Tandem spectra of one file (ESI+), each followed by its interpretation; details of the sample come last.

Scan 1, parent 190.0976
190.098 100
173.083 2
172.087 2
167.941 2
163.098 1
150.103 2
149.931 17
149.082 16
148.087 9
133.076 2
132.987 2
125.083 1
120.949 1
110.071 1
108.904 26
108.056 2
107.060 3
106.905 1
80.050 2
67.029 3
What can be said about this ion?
Reads as inorganic or metal-containing ion. This scan alone may not settle the call. Confidence 0.78. RT 8.2 min.

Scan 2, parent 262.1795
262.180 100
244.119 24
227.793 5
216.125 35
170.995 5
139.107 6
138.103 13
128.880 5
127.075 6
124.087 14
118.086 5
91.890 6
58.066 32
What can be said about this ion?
Best ion formula, uncertain: C16H24NO2+. This scan alone may not settle the call. RT 8.3 min.

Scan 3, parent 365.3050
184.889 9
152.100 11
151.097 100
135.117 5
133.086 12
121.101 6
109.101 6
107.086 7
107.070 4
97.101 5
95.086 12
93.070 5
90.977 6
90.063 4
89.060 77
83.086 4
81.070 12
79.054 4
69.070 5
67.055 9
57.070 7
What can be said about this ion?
The ion is C23H41O3+. Confidence 0.99. RT 6.6 min.
Fragment ions: 57.070 C4H9+ | 67.055 C5H7+ | 69.070 C5H9+ | 79.054 C6H7+ | 81.070 C6H9+ | 83.086 C6H11+ | 93.070 C7H9+ | 95.086 C7H11+ | 97.101 C7H13+ | 107.070 C4H11O3+ | 107.086 C8H11+ | 109.101 C8H13+ | 121.101 C9H13+ | 135.117 C10H15+

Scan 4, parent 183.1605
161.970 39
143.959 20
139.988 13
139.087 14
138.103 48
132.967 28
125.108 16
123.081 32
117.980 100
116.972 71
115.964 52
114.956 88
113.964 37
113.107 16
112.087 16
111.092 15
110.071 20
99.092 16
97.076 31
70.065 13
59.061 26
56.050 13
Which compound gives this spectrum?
The ion is C9H19N4+. Another ion of the same compound would help confirm this. Much of the strong signal is not assigned to this ion. RT 7.5 min.

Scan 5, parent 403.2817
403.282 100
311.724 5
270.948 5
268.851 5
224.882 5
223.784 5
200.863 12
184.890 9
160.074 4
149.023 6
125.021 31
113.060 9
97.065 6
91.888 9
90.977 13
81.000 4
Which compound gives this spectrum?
Best ion formula, uncertain: C23H40NaO4+. This scan alone may not settle the call. RT 6.9 min.
